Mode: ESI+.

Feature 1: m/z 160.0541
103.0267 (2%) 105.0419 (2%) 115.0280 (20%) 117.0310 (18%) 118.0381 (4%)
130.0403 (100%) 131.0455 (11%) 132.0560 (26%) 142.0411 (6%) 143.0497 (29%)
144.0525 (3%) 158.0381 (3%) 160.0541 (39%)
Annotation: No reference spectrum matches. No confident formula. tR 0.6 min.

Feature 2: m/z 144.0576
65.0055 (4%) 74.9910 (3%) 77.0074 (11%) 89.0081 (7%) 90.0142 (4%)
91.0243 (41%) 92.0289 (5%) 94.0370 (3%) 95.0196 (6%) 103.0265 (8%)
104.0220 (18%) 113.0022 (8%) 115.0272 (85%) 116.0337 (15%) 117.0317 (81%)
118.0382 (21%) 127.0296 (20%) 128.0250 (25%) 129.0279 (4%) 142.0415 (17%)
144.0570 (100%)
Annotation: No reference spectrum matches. No confident formula. Precursor loses NH3 to 127.0296. tR 1.4 min.

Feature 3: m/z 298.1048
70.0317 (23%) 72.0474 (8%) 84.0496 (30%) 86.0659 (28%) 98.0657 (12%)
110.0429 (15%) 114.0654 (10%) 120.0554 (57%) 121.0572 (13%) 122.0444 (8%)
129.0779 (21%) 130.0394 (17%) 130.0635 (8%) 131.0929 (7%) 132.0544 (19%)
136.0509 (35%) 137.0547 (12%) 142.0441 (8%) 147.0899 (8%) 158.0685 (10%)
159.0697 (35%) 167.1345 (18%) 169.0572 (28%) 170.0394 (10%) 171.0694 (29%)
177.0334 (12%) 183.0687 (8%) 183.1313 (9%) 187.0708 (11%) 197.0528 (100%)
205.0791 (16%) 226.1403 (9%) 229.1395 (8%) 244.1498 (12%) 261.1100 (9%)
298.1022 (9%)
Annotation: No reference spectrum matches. No confident formula. Precursor loses C6H10O5 to 136.0509. By mass alone: 130.0394 C7H4N3+, 120.0554 C6H6N3+. tR 1.5 min.

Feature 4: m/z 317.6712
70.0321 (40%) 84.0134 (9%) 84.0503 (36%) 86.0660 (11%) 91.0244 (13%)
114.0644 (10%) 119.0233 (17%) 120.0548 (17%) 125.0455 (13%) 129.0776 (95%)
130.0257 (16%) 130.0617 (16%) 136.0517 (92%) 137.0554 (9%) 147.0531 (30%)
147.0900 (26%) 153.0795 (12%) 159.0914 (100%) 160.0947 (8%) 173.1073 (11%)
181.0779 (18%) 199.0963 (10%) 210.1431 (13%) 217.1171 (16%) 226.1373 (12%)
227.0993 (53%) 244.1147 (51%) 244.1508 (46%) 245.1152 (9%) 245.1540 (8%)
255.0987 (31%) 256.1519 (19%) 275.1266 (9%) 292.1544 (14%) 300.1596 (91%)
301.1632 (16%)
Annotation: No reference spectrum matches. No confident formula. tR 2.3 min.

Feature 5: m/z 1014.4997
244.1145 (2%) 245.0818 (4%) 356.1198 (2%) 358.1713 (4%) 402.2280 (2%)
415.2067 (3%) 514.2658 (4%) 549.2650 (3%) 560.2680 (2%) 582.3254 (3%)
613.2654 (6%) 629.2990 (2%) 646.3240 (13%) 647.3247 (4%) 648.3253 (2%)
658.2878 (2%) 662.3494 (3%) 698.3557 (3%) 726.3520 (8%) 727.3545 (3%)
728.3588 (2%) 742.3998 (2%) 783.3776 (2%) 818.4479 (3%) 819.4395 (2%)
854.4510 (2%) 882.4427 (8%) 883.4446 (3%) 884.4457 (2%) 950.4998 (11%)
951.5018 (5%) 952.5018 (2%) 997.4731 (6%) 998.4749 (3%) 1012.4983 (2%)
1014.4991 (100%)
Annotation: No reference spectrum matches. No confident formula. Precursor loses NH3 to 997.4731. tR 2.7 min.

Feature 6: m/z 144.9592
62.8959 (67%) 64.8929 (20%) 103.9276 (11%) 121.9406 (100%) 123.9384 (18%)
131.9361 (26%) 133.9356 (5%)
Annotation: Reads as inorganic or metal-containing ion. (p = 0.80). tR 9.2 min.

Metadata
Species: Micrococcus sp.
Instrument: impact HD
Study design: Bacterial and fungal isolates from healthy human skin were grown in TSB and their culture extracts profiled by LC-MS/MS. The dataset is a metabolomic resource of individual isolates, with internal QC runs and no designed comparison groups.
Run details: medium: TSB; extract: SPE HLB, 100% MeOH elution; setting: human skin isolate; material: culture extract of skin isolate
Data set: Human Skin Microbiome Isolates
